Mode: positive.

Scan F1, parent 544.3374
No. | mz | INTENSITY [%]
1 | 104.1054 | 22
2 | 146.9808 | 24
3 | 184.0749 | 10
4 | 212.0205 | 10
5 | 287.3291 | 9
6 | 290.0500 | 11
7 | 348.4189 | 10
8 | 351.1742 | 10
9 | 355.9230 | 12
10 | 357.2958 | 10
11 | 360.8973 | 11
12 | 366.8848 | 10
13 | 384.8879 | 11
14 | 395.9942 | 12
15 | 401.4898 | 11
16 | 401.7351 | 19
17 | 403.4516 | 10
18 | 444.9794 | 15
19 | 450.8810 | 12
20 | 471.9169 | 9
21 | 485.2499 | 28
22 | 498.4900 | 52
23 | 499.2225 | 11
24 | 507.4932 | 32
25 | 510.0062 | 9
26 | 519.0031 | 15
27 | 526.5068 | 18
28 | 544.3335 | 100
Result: Composition C26H52NNaO7P+; not identified further. A better scan would help confirm this. Much of the strong signal is not assigned to this ion. Elutes at 285 s.

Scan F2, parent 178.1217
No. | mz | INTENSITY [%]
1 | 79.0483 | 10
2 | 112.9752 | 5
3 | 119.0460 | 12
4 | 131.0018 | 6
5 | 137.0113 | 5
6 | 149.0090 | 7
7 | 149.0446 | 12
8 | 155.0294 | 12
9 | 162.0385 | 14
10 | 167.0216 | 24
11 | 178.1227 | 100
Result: Ion formula probably C11H16NO+. A better scan would help confirm this. Elutes at 285 s.

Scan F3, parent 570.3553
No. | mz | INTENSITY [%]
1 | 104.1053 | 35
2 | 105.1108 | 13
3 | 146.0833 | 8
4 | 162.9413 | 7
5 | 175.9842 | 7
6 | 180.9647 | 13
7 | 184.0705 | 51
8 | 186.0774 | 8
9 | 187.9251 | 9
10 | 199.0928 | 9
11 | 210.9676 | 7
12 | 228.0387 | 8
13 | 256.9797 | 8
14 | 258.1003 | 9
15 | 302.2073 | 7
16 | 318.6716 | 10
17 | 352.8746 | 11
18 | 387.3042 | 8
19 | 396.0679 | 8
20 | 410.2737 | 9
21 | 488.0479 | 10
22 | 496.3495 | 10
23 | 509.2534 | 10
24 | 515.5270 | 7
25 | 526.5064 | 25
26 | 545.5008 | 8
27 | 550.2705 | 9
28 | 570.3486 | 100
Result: Likely formula C30H52NO7P ([M+H]+, ion C30H53NO7P+). Elutes at 278 s.

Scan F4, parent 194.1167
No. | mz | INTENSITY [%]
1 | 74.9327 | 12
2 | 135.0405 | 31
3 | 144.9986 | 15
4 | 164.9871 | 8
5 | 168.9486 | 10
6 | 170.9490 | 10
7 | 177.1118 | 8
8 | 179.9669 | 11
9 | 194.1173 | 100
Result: Ion formula probably C11H16NO2+. Elutes at 317 s.

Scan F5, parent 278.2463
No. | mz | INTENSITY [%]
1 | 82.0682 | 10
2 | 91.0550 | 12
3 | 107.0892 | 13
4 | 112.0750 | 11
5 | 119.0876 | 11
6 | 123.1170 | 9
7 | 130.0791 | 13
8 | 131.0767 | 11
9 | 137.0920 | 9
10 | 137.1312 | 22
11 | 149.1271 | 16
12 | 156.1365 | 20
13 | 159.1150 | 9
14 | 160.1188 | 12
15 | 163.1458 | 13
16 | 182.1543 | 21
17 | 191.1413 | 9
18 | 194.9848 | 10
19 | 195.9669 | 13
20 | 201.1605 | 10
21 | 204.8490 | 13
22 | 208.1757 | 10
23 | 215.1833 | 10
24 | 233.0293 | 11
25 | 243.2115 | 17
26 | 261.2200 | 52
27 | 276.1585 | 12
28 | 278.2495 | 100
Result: Mass differences fit NH3 to 261.2200. Ranked ion formulas (unconfirmed): C18H32NO+ (score 0.80, explains 41%). If right, neutral C18H31NO, [M+H]+. Under C18H32NO+: peaks explained: 261.2200 C18H29O+, 243.2115 C18H27+, 191.1413 C13H19O+, 182.1543 C11H20NO+, 156.1365 C9H18NO+, 137.1312 C10H17+, 123.1170 C9H15+, 112.0750 C6H10NO+, 91.0550 C7H7+. Elutes at 316 s.

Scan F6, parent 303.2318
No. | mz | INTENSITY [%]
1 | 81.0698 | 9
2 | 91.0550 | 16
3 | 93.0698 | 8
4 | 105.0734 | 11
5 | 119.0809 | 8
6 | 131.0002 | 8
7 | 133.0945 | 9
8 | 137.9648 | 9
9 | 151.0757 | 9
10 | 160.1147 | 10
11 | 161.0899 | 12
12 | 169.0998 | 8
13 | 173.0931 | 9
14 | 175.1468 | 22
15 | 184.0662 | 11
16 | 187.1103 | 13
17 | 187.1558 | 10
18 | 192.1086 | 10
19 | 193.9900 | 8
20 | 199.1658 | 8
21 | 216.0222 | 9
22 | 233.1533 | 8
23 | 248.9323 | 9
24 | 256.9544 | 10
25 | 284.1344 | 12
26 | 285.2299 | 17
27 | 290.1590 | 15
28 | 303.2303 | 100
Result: Composition C20H31O2+; not identified further. Elutes at 292 s.

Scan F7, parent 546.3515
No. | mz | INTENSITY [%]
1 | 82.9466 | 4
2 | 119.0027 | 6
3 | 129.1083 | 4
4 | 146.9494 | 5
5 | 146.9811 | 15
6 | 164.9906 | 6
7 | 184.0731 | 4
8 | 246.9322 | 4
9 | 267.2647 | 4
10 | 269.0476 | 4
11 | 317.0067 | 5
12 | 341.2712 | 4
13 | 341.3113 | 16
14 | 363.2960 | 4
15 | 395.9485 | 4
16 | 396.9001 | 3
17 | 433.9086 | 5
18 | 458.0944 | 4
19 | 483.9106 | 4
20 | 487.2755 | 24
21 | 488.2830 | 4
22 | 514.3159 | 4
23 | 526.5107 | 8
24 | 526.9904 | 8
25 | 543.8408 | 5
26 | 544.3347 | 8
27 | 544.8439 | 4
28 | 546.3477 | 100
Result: Tentatively the lipid LPC 18:0 or its isomer PC O-18:0 (C26H54NO7P, [M+Na]+). Elutes at 314 s.

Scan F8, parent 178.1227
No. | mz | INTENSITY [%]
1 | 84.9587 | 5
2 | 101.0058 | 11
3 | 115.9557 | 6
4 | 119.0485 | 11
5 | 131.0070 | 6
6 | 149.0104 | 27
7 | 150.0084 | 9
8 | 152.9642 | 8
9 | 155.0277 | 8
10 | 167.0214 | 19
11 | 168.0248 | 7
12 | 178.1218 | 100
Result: Ion formula probably C11H16NO+. A better scan would help confirm this. Elutes at 300 s.

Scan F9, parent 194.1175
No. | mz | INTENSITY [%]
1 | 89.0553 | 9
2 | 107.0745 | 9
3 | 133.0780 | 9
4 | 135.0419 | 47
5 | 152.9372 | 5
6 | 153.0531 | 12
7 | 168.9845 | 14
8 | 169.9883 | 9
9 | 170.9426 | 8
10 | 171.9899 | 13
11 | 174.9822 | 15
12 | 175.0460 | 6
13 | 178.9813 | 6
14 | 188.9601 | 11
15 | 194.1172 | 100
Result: Ion formula probably C11H16NO2+. Elutes at 322 s.

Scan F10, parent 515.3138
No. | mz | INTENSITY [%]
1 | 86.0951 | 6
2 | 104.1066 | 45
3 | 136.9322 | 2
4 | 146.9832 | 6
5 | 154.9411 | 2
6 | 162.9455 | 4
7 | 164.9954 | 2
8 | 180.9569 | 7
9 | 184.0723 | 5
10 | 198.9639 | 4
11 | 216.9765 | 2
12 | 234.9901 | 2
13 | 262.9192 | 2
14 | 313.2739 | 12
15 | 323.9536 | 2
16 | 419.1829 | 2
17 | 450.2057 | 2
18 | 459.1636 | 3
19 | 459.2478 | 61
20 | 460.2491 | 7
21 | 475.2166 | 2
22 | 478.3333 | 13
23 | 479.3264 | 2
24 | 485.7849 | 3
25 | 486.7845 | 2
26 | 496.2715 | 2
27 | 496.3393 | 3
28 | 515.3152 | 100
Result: Mass differences fit C4H8 to 459.2478. Fragments with one fitting formula: 104.1066 C5H14NO+, 86.0951 C5H12N+. Possible markers: 104.1066 (choline). Elutes at 269 s.

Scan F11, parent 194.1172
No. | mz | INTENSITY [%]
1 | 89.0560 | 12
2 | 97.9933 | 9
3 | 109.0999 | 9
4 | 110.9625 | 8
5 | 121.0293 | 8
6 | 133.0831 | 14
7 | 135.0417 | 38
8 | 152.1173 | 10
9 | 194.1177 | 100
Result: Ion formula probably C11H16NO2+. Elutes at 320 s.

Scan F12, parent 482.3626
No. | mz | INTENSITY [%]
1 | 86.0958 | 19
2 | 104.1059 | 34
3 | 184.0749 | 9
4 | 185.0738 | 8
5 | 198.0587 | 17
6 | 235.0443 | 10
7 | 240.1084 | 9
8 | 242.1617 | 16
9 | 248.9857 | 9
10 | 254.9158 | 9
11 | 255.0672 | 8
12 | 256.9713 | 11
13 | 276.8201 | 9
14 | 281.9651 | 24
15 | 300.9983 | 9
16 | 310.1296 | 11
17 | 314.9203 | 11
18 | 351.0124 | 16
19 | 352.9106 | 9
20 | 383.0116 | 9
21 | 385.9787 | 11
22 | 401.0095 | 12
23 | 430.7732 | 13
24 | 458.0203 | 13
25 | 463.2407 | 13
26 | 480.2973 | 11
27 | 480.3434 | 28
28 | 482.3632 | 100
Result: Fragments with one fitting formula: 104.1059 C5H14NO+, 86.0958 C5H12N+. Possible markers: 104.1059 (choline). Elutes at 283 s.

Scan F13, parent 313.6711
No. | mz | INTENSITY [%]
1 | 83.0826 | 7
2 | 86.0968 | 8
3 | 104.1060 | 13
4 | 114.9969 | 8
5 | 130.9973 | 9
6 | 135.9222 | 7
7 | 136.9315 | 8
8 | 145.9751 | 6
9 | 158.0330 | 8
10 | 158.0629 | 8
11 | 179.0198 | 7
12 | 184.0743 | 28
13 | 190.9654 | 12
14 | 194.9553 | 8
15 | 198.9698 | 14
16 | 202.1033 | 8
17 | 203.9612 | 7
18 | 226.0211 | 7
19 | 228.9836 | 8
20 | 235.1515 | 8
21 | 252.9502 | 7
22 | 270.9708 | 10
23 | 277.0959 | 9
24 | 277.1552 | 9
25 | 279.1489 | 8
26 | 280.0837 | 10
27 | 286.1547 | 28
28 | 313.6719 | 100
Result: Fragments with one fitting formula: 104.1060 C5H14NO+, 86.0968 C5H12N+. Possible markers: 104.1060 (choline). Elutes at 269 s.

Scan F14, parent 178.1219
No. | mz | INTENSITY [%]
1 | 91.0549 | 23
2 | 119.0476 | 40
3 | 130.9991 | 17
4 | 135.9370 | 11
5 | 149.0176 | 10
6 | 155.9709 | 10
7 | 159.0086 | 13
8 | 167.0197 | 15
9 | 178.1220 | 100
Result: Composition C11H16NO+; not identified further. Elutes at 299 s.

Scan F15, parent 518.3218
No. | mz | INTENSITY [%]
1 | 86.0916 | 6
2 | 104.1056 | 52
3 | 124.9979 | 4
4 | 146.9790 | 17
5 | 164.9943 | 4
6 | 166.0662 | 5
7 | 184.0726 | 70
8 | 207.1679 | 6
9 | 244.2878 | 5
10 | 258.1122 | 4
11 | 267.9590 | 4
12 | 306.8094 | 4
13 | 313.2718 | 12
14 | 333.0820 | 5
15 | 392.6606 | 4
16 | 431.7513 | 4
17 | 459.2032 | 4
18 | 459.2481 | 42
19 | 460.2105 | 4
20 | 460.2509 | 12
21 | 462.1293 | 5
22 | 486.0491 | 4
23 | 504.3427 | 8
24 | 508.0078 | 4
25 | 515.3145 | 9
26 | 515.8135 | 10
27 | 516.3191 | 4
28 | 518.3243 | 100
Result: Mass differences fit C3H9N to 459.2481. Fragments with one fitting formula: 104.1056 C5H14NO+. Possible markers: 104.1056 (choline). Ranked ion formulas (unconfirmed): C24H50NNaO7P+ (score 0.40, explains 56%). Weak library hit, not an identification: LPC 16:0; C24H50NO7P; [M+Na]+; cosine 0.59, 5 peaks. Elutes at 279 s.

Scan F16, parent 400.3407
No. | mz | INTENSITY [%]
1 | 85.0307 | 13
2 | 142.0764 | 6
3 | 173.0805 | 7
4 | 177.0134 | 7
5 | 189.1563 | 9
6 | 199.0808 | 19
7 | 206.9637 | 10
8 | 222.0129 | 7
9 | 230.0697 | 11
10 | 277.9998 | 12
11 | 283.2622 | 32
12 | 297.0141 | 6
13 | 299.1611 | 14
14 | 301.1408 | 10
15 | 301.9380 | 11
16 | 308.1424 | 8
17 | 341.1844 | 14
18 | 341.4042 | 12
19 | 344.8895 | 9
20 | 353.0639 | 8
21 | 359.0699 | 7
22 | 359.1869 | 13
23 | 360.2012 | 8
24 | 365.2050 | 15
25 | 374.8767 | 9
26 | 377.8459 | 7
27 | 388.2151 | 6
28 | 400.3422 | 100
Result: Ion formula probably C23H46NO4+. Elutes at 291 s.

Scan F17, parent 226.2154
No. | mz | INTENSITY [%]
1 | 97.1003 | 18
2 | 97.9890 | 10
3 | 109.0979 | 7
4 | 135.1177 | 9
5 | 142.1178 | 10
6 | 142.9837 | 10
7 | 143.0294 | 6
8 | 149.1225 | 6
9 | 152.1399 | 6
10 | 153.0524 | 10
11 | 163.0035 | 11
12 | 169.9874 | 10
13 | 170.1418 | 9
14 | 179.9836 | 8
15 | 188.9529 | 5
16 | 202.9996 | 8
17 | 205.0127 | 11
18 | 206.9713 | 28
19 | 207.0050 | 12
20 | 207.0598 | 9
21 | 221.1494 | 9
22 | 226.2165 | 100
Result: Ion formula probably C14H28NO+. A better scan would help confirm this. Elutes at 274 s.

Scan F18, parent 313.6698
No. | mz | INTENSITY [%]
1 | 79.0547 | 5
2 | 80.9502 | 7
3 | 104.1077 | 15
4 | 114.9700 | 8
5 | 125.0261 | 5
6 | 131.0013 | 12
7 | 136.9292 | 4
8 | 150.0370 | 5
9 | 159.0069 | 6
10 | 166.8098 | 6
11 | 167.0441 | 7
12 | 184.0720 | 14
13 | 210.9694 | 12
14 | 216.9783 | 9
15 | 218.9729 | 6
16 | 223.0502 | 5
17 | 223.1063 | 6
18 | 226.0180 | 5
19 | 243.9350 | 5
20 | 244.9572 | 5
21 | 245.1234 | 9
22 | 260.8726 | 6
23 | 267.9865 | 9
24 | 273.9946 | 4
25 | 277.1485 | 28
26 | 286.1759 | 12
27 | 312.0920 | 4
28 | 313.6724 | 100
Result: Fragments with one fitting formula: 104.1077 C5H14NO+, 79.0547 C6H7+. Possible markers: 104.1077 (choline). Elutes at 272 s.

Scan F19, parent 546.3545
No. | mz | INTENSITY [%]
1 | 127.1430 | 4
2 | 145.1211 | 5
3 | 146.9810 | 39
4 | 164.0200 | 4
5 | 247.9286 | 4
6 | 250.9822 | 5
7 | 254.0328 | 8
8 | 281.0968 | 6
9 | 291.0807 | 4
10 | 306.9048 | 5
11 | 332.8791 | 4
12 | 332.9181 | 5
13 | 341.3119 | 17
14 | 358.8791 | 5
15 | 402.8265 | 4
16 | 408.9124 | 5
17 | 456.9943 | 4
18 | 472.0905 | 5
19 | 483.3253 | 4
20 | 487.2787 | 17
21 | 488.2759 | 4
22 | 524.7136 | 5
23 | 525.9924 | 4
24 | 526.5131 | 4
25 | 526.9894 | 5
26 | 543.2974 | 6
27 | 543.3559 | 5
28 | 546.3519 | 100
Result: Ion formula probably C26H54NNaO7P+. Elutes at 316 s.

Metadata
Sample origin: Mus musculus
Acquired on: maXis
Sample metadata: health: autism spectrum disorder model
Study: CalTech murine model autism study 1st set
